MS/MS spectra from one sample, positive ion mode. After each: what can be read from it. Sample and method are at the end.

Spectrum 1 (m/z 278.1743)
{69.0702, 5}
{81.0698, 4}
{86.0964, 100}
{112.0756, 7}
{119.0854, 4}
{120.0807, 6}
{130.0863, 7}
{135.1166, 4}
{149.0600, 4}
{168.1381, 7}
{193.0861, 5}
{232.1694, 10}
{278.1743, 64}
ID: [M+H]+ of C16H23NO3; a weak lead is O=C(CCCCc1ccc(O)c(O)c1)N1CCCCC1 or something close to it. Observed at 3.6 min.
Peaks: 278.1743 precursor | 232.1694 C15H22NO+ | 193.0861 C11H13O3+ | 168.1381 C10H18NO+ | 149.0600 C9H9O2+ | 135.1166 C10H15+ | 130.0863 C6H12NO2+ | 120.0807 C8H10N+ | 119.0854 C9H11+ | 112.0756 C6H10NO+ | 86.0964 C5H12N+ | 81.0698 C6H9+ | 69.0702 C5H9+
Structure candidates for C16H23NO3 [M+H]+, most likely first: O=C(CCCCc1ccc(O)c(O)c1)N1CCCCC1: 0.44 | none of these: 0.56

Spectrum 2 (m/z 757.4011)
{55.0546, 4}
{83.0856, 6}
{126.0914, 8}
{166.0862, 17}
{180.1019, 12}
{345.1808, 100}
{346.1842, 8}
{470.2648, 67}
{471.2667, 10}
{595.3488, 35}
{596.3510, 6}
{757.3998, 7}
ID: Ion formula probably C39H57N4O11+. Observed at 3.7 min.
Peaks: 757.3998 precursor | 595.3488 C33H47N4O6+ | 470.2648 C26H36N3O5+ | 345.1808 C19H25N2O4+ | 180.1019 C10H14NO2+ | 166.0862 C9H12NO2+ | 126.0914 C7H12NO+ | 83.0856 C6H11+ | 55.0546 C4H7+

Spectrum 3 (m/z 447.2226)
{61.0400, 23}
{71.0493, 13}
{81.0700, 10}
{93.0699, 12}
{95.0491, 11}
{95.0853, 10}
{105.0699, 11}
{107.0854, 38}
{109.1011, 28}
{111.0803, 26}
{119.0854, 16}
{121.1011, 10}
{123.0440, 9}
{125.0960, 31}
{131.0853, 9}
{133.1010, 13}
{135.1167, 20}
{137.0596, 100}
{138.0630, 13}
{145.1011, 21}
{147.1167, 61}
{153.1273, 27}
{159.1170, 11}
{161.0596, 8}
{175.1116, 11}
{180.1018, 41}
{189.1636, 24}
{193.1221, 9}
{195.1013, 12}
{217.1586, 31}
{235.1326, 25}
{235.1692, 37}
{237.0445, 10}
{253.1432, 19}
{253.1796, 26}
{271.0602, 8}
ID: Likely formula C21H34O10 ([M+H]+, ion C21H35O10+). Observed at 3.6 min.
Peaks: 253.1796 C15H25O3+ | 253.1432 C14H21O4+ | 235.1692 C15H23O2+ | 235.1326 C14H19O3+ | 217.1586 C15H21O+ | 195.1013 C11H15O3+ | 193.1221 C12H17O2+ | 189.1636 C14H21+ | 175.1116 C12H15O+ | 161.0596 C10H9O2+ | 159.1170 C12H15+ | 153.1273 C10H17O+ | 147.1167 C11H15+ | 145.1011 C11H13+ | 137.0596 C8H9O2+ | 135.1167 C10H15+ | 133.1010 C10H13+ | 131.0853 C10H11+ | 125.0960 C8H13O+ | 123.0440 C7H7O2+ | 121.1011 C9H13+ | 119.0854 C9H11+ | 111.0803 C7H11O+ | 109.1011 C8H13+ | 107.0854 C8H11+ | 105.0699 C8H9+ | 95.0853 C7H11+ | 95.0491 C6H7O+ | 93.0699 C7H9+ | 81.0700 C6H9+ | 71.0493 C4H7O+

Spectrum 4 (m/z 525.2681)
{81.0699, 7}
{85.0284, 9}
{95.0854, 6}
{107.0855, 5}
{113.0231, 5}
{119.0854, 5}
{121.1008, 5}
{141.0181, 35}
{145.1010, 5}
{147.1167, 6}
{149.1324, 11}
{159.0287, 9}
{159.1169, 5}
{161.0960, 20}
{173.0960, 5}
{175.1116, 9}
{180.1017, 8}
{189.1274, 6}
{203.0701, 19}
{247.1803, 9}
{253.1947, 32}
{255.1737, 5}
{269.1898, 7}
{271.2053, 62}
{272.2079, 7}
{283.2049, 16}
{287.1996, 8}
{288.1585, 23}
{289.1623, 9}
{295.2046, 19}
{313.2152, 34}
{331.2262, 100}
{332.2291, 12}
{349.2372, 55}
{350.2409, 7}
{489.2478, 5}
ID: [M+H]+ of C27H40O10; a weak lead is CC12CC(=O)C3C(CCC4CC(O)CCC43C)C1CCC2C(=O)COC1OC(C(=O)O)C(O)C(O)C1O or something close to it. Observed at 3.7 min.
Peaks: 489.2478 C27H37O8+ | 349.2372 C21H33O4+ | 331.2262 C21H31O3+ | 313.2152 C21H29O2+ | 295.2046 C21H27O+ | 287.1996 C19H27O2+ | 283.2049 C20H27O+ | 271.2053 C19H27O+ | 269.1898 C19H25O+ | 255.1737 C18H23O+ | 253.1947 C19H25+ | 203.0701 C12H11O3+ | 189.1274 C13H17O+ | 175.1116 C12H15O+ | 173.0960 C12H13O+ | 161.0960 C11H13O+ | 159.1169 C12H15+ | 159.0287 C6H7O5+ | 149.1324 C11H17+ | 147.1167 C11H15+ | 145.1010 C11H13+ | 141.0181 C6H5O4+ | 121.1008 C9H13+ | 119.0854 C9H11+ | 113.0231 C5H5O3+ | 107.0855 C8H11+ | 95.0854 C7H11+ | 85.0284 C4H5O2+ | 81.0699 C6H9+
Structure candidates for C27H40O10 [M+H]+, most likely first: CC12CC(=O)C3C(CCC4CC(O)CCC43C)C1CCC2C(=O)COC1OC(C(=O)O)C(O)C(O)C1O: 0.28 | none of these: 0.72

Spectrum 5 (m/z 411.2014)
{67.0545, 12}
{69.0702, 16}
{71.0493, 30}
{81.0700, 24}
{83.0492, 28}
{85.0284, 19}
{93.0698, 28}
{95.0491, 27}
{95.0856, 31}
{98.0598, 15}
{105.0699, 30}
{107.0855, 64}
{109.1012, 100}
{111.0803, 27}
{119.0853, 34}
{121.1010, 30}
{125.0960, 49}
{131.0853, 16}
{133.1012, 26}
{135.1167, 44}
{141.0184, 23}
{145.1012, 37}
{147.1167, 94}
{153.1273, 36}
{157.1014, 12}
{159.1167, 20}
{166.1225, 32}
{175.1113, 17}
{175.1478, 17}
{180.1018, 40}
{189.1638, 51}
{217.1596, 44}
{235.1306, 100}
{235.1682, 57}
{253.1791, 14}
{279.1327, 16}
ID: Ion formula probably C21H31O8+. Observed at 3.6 min.
Peaks: 253.1791 C15H25O3+ | 235.1682 C15H23O2+ | 217.1596 C15H21O+ | 189.1638 C14H21+ | 175.1478 C13H19+ | 175.1113 C12H15O+ | 159.1167 C12H15+ | 157.1014 C12H13+ | 153.1273 C10H17O+ | 147.1167 C11H15+ | 145.1012 C11H13+ | 141.0184 C6H5O4+ | 135.1167 C10H15+ | 133.1012 C10H13+ | 131.0853 C10H11+ | 125.0960 C8H13O+ | 121.1010 C9H13+ | 119.0853 C9H11+ | 111.0803 C7H11O+ | 109.1012 C8H13+ | 107.0855 C8H11+ | 105.0699 C8H9+ | 95.0856 C7H11+ | 95.0491 C6H7O+ | 93.0698 C7H9+ | 85.0284 C4H5O2+ | 83.0492 C5H7O+ | 81.0700 C6H9+ | 71.0493 C4H7O+ | 69.0702 C5H9+ | 67.0545 C5H7+

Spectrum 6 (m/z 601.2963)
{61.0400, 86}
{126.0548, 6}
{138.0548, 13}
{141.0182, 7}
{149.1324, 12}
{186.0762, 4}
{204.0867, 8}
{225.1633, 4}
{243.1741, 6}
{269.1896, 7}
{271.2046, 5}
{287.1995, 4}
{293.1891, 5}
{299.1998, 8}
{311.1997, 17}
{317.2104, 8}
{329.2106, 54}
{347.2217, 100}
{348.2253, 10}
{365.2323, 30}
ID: Small ions: 149.1324 C11H17+, 138.0548 C7H8NO2+, 126.0548 C6H8NO2+. Formula candidates: C28H45N2O12+ (100% of fragment height). Observed at 3.7 min.

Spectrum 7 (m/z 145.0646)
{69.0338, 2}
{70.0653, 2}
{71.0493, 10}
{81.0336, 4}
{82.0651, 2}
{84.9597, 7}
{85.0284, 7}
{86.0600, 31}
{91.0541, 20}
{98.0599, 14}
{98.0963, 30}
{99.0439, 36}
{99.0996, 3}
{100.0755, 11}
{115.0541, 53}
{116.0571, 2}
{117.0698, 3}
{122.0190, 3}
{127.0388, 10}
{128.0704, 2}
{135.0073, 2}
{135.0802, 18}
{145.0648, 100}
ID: Ion formula probably C10H9O+. Observed at 3.6 min.

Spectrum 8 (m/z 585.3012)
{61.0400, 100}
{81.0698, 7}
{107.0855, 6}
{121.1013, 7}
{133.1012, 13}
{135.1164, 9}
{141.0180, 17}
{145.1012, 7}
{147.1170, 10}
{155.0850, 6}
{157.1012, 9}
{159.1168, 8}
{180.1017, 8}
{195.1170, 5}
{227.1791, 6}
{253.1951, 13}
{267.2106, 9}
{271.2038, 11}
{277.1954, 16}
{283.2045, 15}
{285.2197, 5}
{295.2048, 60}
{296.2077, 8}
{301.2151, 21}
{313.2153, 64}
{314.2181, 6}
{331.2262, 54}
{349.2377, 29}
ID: Small ions: 159.1168 C12H15+, 157.1012 C12H13+, 155.0850 C12H11+, 147.1170 C11H15+, 145.1012 C11H13+, 135.1164 C10H15+, 133.1012 C10H13+, 121.1013 C9H13+, 107.0855 C8H11+, 81.0698 C6H9+. Formula candidates: C28H45N2O11+ (96% of fragment height). Observed at 3.6 min.

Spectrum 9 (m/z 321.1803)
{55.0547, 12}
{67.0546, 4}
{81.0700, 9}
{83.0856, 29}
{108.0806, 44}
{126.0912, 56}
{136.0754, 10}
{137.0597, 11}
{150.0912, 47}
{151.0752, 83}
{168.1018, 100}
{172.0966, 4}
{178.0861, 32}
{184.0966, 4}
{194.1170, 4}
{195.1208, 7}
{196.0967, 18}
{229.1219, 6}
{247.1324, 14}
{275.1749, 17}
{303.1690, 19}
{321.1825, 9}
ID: Likely formula C17H24N2O4 ([M+H]+, ion C17H25N2O4+). A better scan would help confirm this. Observed at 3.7 min.
Peaks: 321.1825 precursor | 303.1690 C17H23N2O3+ | 275.1749 C16H23N2O2+ | 247.1324 C15H19O3+ | 229.1219 C15H17O2+ | 196.0967 C10H14NO3+ | 194.1170 C11H16NO2+ | 184.0966 C9H14NO3+ | 178.0861 C10H12NO2+ | 172.0966 C8H14NO3+ | 168.1018 C9H14NO2+ | 151.0752 C9H11O2+ | 150.0912 C9H12NO+ | 137.0597 C8H9O2+ | 136.0754 C8H10NO+ | 126.0912 C7H12NO+ | 108.0806 C7H10N+ | 83.0856 C6H11+ | 81.0700 C6H9+ | 67.0546 C5H7+ | 55.0547 C4H7+

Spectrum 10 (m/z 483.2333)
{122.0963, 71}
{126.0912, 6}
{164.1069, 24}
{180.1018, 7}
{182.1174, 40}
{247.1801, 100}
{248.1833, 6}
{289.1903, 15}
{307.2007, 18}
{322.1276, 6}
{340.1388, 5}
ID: Ion formula probably C23H35N2O9+. This ion alone may not settle the call. Observed at 3.6 min.
Peaks: 340.1388 C16H22NO7+ | 322.1276 C16H20NO6+ | 307.2007 C17H27N2O3+ | 289.1903 C17H25N2O2+ | 247.1801 C15H23N2O+ | 182.1174 C10H16NO2+ | 180.1018 C10H14NO2+ | 164.1069 C10H14NO+ | 126.0912 C7H12NO+ | 122.0963 C8H12N+

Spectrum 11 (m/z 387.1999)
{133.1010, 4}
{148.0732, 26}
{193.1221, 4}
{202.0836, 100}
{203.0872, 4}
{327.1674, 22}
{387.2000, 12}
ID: Ion formula probably C19H31O8+. A better scan would help confirm this. Observed at 3.6 min.
Peaks: 387.2000 precursor | 193.1221 C12H17O2+ | 133.1010 C10H13+

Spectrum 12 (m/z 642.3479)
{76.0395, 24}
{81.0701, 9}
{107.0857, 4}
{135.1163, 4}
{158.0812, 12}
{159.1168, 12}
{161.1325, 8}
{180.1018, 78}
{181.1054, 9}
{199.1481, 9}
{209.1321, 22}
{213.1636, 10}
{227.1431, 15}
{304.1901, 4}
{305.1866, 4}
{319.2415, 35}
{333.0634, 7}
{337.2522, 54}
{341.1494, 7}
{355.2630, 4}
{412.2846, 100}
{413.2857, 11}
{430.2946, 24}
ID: [M+H]+ of C32H51NO12; a weak lead is CC(CCC(=O)NCC(=O)O)C1CCC2C3C(O)CC4CC(OC5OC(C(=O)O)C(O)C(O)C5O)CCC4(C)C3CC(O)C12C or something close to it. Likely class: Steroids and steroid derivatives. Observed at 3.6 min.
Peaks: 430.2946 C26H40NO4+ | 412.2846 C26H38NO3+ | 355.2630 C24H35O2+ | 337.2522 C24H33O+ | 319.2415 C24H31+ | 304.1901 C18H26NO3+ | 227.1431 C16H19O+ | 213.1636 C16H21+ | 209.1321 C16H17+ | 199.1481 C15H19+ | 180.1018 C10H14NO2+ | 161.1325 C12H17+ | 159.1168 C12H15+ | 158.0812 C7H12NO3+ | 135.1163 C10H15+ | 107.0857 C8H11+ | 81.0701 C6H9+ | 76.0395 C2H6NO2+
Structure candidates for C32H51NO12 [M+H]+, most likely first: CC(CCC(=O)NCC(=O)O)C1CCC2C3C(O)CC4CC(OC5OC(C(=O)O)C(O)C(O)C5O)CCC4(C)C3CC(O)C12C: 0.19 | CC(CCC(=O)NCC(=O)O)C1CCC2C3CCC4CC(OC5OC(C(=O)O)C(O)C(O)C5O)CC(O)C4(C)C3CC(O)C12C: 0.04 | CC(CCC(=O)NCC(=O)O)C1CCC2C3C(O)CC4CC(O)CCC4(C)C3CC(OC3OC(C(=O)O)C(O)C(O)C3O)C12C (in silico): 0.03 | none of these: 0.74

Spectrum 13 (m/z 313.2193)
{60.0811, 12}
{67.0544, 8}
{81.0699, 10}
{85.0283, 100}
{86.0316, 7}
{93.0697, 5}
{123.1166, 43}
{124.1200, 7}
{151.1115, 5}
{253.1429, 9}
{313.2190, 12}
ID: Ion formula probably C17H30NO4+. The selected precursor is its M+1 isotope peak. Observed at 3.6 min.

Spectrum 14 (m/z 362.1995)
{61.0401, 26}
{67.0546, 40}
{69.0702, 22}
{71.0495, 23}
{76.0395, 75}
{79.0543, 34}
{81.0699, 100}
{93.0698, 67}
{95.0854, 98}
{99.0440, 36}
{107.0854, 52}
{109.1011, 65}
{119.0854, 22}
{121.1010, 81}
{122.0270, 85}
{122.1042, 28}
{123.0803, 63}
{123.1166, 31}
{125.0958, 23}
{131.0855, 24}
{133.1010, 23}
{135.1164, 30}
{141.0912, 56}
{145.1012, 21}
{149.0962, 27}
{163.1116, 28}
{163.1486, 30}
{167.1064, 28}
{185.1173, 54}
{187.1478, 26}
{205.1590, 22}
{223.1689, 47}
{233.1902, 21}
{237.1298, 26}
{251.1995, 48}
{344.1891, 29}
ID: Ion formula probably C17H32NO5S+. Observed at 3.7 min.
Peaks: 344.1891 C17H30NO4S+ | 251.1995 C16H27O2+ | 237.1298 C14H21OS+ | 233.1902 C16H25O+ | 223.1689 C14H23O2+ | 205.1590 C14H21O+ | 187.1478 C14H19+ | 185.1173 C10H17O3+ | 167.1064 C10H15O2+ | 163.1486 C12H19+ | 163.1116 C11H15O+ | 149.0962 C10H13O+ | 145.1012 C11H13+ | 141.0912 C8H13O2+ | 135.1164 C10H15+ | 133.1010 C10H13+ | 131.0855 C10H11+ | 125.0958 C8H13O+ | 123.1166 C9H15+ | 123.0803 C8H11O+ | 122.0270 C3H8NO2S+ | 121.1010 C9H13+ | 119.0854 C9H11+ | 109.1011 C8H13+ | 107.0854 C8H11+ | 99.0440 C5H7O2+ | 95.0854 C7H11+ | 93.0698 C7H9+ | 81.0699 C6H9+ | 79.0543 C6H7+ | 76.0395 C2H6NO2+ | 71.0495 C4H7O+ | 69.0702 C5H9+ | 67.0546 C5H7+

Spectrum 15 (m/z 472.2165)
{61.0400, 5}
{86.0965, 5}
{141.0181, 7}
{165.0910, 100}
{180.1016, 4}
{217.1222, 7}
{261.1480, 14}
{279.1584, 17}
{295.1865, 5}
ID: Likely alpha-CEHC glucuronide, Cc1c(C)c2c(c(C)c1OC1OC(C(=O)O)C(O)C(O)C1O)CCC(C)(CCC(=O)O)O2 or a close isomer (C22H30O10, [M+NH4]+). Likely class: Organooxygen compounds. Observed at 3.6 min.
Peaks: 279.1584 C16H23O4+ | 261.1480 C16H21O3+ | 217.1222 C14H17O2+ | 180.1016 C10H14NO2+ | 165.0910 C10H13O2+ | 141.0181 C6H5O4+
Structure candidates for C22H30O10 [M+NH4]+, most likely first: alpha-CEHC glucuronide, Cc1c(C)c2c(c(C)c1OC1OC(C(=O)O)C(O)C(O)C1O)CCC(C)(CCC(=O)O)O2: 0.35 | none of these: 0.65

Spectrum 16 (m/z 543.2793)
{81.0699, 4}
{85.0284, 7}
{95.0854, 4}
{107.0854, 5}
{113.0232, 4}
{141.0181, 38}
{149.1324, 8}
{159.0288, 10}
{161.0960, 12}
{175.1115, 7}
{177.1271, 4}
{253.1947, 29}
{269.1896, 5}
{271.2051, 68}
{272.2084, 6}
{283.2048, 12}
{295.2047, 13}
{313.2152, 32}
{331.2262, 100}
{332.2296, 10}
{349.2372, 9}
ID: [M+H]+ of C27H42O11; a weak lead is Cortolone-3-glucuronide, CC12CC(OC3OC(C(=O)O)C(O)C(O)C3O)CCC1CCC1C2C(=O)CC2(C)C1CCC2(O)C(O)CO or something close to it. Likely class: Steroids and steroid derivatives. Observed at 3.7 min.
Peaks: 349.2372 C21H33O4+ | 331.2262 C21H31O3+ | 313.2152 C21H29O2+ | 295.2047 C21H27O+ | 283.2048 C20H27O+ | 271.2051 C19H27O+ | 269.1896 C19H25O+ | 253.1947 C19H25+ | 177.1271 C12H17O+ | 175.1115 C12H15O+ | 161.0960 C11H13O+ | 159.0288 C6H7O5+ | 149.1324 C11H17+ | 141.0181 C6H5O4+ | 113.0232 C5H5O3+ | 107.0854 C8H11+ | 95.0854 C7H11+ | 85.0284 C4H5O2+ | 81.0699 C6H9+
Structure candidates for C27H42O11 [M+H]+, most likely first: CC12CCC(OC3OC(C(=O)O)C(O)C(O)C3O)CC1CCC1C2C(=O)CC2(C)C1CCC2(O)C(O)CO: 0.23 | Cortolone-3-glucuronide, CC12CC(OC3OC(C(=O)O)C(O)C(O)C3O)CCC1CCC1C2C(=O)CC2(C)C1CCC2(O)C(O)CO: 0.13 | CC12CCC(O)CC1CCC1C2C(O)CC2(C)C1CCC2(O)C(=O)COC1OC(C(=O)O)C(O)C(O)C1O: 0.05 | none of these: 0.59

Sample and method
Species: Homo sapiens
MS platform: Q Exactive
Method: C18 RP-UHPLC, positive mode, Q Exactive
Material: urine
Clinical group: no diabetes, overweight
Study: IIN - Seed Urine Data
